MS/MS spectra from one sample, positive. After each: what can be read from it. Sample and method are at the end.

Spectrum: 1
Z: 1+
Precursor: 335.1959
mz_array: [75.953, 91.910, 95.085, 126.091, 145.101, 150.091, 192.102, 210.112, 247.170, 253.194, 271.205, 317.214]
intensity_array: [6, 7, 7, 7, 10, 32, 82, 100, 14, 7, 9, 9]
ann: [null, null, "C7H11+", "C7H12NO+", "C11H13+", "C9H12NO+", "C11H14NO2+", "C11H16NO3+", "C16H23O2+", null, null, null]
Annotation: Ion formula probably C18H27N2O4+. Estimated probability 0.50. It comes off at 4.8 min.

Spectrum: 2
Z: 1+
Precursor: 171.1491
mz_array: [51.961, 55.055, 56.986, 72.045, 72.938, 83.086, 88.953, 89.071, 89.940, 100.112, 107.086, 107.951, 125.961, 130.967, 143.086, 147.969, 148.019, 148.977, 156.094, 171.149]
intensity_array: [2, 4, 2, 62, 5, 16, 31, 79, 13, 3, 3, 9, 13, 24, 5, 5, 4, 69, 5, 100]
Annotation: The ion is C9H19N2O+. It comes off at 5.0 min.

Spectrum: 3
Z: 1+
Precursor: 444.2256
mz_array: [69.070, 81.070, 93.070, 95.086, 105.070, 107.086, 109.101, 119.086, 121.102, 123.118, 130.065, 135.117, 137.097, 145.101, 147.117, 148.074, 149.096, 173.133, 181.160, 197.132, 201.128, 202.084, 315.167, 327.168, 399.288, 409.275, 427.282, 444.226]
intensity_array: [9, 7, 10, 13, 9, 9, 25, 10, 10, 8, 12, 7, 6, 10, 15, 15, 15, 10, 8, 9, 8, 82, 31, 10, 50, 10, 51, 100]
ann: ["C5H9+", "C6H9+", "C7H9+", "C7H11+", "C8H9+", "C8H11+", "C8H13+", "C9H11+", "C9H13+", "C9H15+", "C9H8N+", "C10H15+", "C9H13O+", "C11H13+", "C11H15+", "C7H11NNaO+", "C10H13O+", "C13H17+", null, "C15H17+", "C14H17O+", "C10H13NNaO2+", "C16H24N2NaO3+", "C17H24N2NaO3+", null, null, null, "C25H31N3NaO3+ (precursor)"]
Annotation: Ion formula probably C25H31N3NaO3+. This scan alone may not settle the call. Estimated probability 0.87. It comes off at 4.9 min.

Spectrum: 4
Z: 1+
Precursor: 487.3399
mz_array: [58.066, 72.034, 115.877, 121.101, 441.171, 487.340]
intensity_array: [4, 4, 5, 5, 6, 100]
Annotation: Ion formula probably C30H47O5+. This scan alone may not settle the call. It comes off at 4.8 min.

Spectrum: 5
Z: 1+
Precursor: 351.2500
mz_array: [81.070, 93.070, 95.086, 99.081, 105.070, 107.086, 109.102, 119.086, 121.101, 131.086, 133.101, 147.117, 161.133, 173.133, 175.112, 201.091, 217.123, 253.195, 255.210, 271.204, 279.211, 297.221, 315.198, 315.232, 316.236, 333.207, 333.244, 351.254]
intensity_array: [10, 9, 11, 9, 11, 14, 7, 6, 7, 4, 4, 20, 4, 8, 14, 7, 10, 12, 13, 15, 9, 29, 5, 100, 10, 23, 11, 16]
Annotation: By mass alone: 147.117 C11H15+, 121.101 C9H13+, 119.086 C9H11+, 109.102 C8H13+, 107.086 C8H11+, 105.070 C8H9+, 99.081 C6H11O+, 95.086 C7H11+, 93.070 C7H9+, 81.070 C6H9+. Formula: undetermined. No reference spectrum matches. It comes off at 4.8 min.

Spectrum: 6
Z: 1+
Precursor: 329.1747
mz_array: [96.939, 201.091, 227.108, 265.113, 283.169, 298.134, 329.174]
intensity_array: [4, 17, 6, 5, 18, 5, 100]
ann: [null, "C13H13O2+", null, null, "C19H23O2+", null, "C20H25O4+ (precursor)"]
Annotation: The ion is C20H25O4+. This scan alone may not settle the call. Estimated probability 0.97. It comes off at 5.0 min.
Structure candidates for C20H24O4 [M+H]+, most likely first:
  CC12CCC3c4cc(C=O)c(O)cc4CCC3C1CCC2OC=O: 0.10
  something else: 0.90

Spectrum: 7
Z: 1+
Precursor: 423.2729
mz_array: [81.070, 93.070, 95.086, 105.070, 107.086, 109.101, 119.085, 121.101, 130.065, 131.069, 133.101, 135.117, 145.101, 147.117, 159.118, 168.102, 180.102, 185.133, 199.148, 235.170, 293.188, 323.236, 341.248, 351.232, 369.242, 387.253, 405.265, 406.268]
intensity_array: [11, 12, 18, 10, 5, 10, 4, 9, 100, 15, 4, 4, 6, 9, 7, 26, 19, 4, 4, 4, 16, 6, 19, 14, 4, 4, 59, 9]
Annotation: Ion formula probably C24H39O6+. This scan alone may not settle the call. Some main peaks are unassigned, so the spectrum may be mixed. It comes off at 4.9 min.

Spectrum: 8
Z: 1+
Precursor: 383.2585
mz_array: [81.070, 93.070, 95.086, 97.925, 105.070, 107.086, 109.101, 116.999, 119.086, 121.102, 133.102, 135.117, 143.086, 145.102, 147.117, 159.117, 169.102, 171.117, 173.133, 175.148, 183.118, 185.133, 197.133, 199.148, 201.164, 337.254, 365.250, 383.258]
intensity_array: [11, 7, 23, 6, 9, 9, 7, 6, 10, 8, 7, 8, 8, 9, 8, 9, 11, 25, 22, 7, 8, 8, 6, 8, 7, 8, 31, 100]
ann: ["C6H9+", "C7H9+", "C7H11+", null, "C8H9+", "C8H11+", "C8H13+", null, "C9H11+", "C9H13+", "C10H13+", "C10H15+", "C11H11+", "C11H13+", "C11H15+", "C12H15+", "C13H13+", "C13H15+", "C13H17+", "C13H19+", "C14H15+", "C14H17+", "C15H17+", "C15H19+", "C15H21+", "C24H33O+", null, "C25H35O3+ (precursor)"]
Annotation: The ion is C25H35O3+. Estimated probability 0.97. It comes off at 4.8 min.

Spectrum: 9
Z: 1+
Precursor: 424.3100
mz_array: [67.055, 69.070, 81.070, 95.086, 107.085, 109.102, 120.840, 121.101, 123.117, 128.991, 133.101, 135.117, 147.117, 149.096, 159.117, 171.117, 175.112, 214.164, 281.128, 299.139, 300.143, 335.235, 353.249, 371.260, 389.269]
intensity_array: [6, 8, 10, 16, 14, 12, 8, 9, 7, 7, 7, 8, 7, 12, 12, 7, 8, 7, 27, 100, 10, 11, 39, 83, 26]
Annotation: By mass alone: 171.117 C13H15+, 159.117 C12H15+, 149.096 C10H13O+, 147.117 C11H15+, 135.117 C10H15+, 133.101 C10H13+, 123.117 C9H15+, 121.101 C9H13+, 109.102 C8H13+, 107.085 C8H11+, 95.086 C7H11+, 81.070 C6H9+, 69.070 C5H9+, 67.055 C5H7+. Formula: undetermined. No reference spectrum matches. It comes off at 4.9 min.

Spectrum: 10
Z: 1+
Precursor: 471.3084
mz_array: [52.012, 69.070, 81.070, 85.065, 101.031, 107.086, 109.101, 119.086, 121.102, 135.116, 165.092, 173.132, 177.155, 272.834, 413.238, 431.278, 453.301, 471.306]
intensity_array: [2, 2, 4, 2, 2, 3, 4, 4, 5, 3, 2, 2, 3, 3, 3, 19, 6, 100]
ann: [null, "C5H9+", "C6H9+", "C5H9O+", null, "C8H11+", "C8H13+", "C9H11+", "C9H13+", "C10H15+", "C10H13O2+", "C13H17+", null, null, null, null, null, "C27H44NaO5+ (precursor)"]
Annotation: Ion C27H44NaO5+, likely [M+Na]+ of C27H44O5; structure open. This scan alone may not settle the call. Estimated probability 0.81. It comes off at 5.0 min.

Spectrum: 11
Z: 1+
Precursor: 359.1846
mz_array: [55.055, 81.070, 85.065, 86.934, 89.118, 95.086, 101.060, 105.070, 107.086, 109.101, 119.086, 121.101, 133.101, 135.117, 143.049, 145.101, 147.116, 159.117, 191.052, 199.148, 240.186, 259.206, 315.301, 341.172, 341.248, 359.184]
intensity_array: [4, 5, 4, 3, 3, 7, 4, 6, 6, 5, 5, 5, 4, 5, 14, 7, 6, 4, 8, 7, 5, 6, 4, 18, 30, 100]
ann: ["C4H7+", "C6H9+", "C5H9O+", null, null, "C7H11+", "C5H9O2+", "C8H9+", "C8H11+", "C8H13+", "C9H11+", "C9H13+", "C10H13+", "C10H15+", "C10H7O+", "C11H13+", "C11H15+", "C12H15+", null, "C15H19+", null, "C18H27O+", null, null, null, "C21H27O5+ (precursor)"]
Annotation: Ion formula probably C21H27O5+. This scan alone may not settle the call. Estimated probability 0.90. It comes off at 4.9 min.
Structure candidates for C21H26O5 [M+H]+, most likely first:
  Malabaricone C, O=C(CCCCCCCCc1ccc(O)c(O)c1)c1c(O)cccc1O: 0.12
  something else: 0.88

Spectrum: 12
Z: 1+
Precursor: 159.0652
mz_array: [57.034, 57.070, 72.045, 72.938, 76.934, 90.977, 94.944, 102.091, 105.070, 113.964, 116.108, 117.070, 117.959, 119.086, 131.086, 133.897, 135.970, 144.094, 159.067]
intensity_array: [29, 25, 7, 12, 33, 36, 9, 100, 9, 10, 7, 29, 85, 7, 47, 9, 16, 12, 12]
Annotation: Ion formula probably C7H11O4+. The call may need more than this one scan. It comes off at 4.8 min.

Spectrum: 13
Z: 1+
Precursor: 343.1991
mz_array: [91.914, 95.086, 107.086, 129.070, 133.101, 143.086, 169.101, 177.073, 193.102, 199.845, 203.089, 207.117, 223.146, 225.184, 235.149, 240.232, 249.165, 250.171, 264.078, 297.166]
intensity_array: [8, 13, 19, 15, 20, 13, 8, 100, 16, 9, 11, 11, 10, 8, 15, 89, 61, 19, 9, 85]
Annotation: By mass alone: 143.086 C11H11+, 133.101 C10H13+, 129.070 C10H9+, 107.086 C8H11+, 95.086 C7H11+. Formula: undetermined. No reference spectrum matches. It comes off at 4.9 min.

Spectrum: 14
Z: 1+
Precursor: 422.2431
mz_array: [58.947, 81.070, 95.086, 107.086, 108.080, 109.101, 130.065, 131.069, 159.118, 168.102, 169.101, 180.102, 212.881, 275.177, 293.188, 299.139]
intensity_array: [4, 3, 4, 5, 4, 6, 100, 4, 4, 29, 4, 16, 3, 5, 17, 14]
ann: [null, null, null, "C8H11+", "C7H10N+", "C8H13+", "C9H8N+", null, null, "C9H14NO2+", null, "C10H14NO2+", null, null, null, "C17H19N2O3+"]
Annotation: Ion C25H32N3O3+, likely [M+H]+ of C25H31N3O3; structure open. Estimated probability 0.88. It comes off at 4.9 min.

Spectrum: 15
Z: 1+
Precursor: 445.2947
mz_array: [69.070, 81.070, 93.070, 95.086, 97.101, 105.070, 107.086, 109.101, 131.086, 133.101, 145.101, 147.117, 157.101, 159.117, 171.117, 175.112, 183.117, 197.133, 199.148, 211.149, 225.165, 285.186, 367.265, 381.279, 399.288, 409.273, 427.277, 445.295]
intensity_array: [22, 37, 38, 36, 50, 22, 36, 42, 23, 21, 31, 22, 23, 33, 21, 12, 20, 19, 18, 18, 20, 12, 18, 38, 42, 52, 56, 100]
ann: ["C5H9+", "C6H9+", "C7H9+", "C7H11+", "C7H13+", "C8H9+", "C8H11+", "C8H13+", "C10H11+", "C10H13+", "C11H13+", "C11H15+", "C12H13+", "C12H15+", "C13H15+", "C12H15O+", "C14H15+", "C15H17+", "C15H19+", "C16H19+", "C17H21+", "C19H25O2+", null, "C26H37O2+", "C26H39O3+", "C27H37O3+", null, "C27H41O5+ (precursor)"]
Annotation: Ion formula probably C27H41O5+. This scan alone may not settle the call. Estimated probability 0.87. It comes off at 4.9 min.
Structure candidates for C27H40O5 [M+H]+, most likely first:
  Asperginol B, C=C1CCC2C3(C)CCC(O)C(C)(C)OC3CCC2(C)C1Cc1c(O)c(C)c(C)oc1=O: 0.08
  13-epi-higginsianin C, C=C1CCC2C3(C)CCC(C(C)(C)O)OC3CCC2(C)C1Cc1c(O)c(C)c(C)oc1=O: 0.06
  Subglutinol D, C=C1CCC2C3(C)CC(CC(C)CO)OC3CCC2(C)C1Cc1c(O)c(C)c(C)oc1=O: 0.06
  something else: 0.80

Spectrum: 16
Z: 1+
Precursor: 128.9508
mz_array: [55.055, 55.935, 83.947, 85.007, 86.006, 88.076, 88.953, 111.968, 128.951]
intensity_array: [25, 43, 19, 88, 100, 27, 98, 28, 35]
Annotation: Reads as iron adduct ion (FeC2H3NO2+). This scan alone may not settle the call. Estimated probability 0.95. It comes off at 4.9 min.

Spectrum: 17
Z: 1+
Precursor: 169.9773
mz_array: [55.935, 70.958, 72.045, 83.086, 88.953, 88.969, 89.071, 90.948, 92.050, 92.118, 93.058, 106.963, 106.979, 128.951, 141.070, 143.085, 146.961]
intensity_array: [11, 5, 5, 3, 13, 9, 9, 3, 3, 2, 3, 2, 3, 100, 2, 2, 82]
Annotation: Reads as inorganic or metal-containing ion. Estimated probability 0.80. It comes off at 4.8 min.

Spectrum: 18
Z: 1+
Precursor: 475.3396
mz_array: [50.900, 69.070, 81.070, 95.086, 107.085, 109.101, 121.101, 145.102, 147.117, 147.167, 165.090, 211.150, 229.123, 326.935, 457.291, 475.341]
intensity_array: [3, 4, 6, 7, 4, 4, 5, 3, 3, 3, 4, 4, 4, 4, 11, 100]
ann: [null, "C5H9+", "C6H9+", "C7H11+", "C8H11+", "C8H13+", "C9H13+", "C11H13+", "C11H15+", null, "C10H13O2+", null, "C15H17O2+", null, null, "C29H47O5+ (precursor)"]
Annotation: Ion formula probably C29H47O5+. This scan alone may not settle the call. Estimated probability 0.61. It comes off at 4.8 min.

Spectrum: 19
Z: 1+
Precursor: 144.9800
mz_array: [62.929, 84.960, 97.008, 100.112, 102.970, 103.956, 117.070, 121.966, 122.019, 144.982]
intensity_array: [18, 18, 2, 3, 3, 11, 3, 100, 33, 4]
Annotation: Reads as inorganic or metal-containing ion. Estimated probability 0.80. It comes off at 4.8 min.

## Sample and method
Organism: Rattus norvegicus
Acquired on: Q Exactive
Preparation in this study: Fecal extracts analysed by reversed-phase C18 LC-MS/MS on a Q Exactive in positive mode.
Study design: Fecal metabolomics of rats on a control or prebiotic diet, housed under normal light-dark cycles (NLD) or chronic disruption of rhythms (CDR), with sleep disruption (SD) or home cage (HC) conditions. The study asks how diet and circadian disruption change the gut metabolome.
Run details: treatment: prebiotic diet; setting: normal light-dark cycle; material: feces
Dataset: ONR Primary - Rat - fecal
Keywords: ONR, Stool, metabolomics, sleep, GNPS
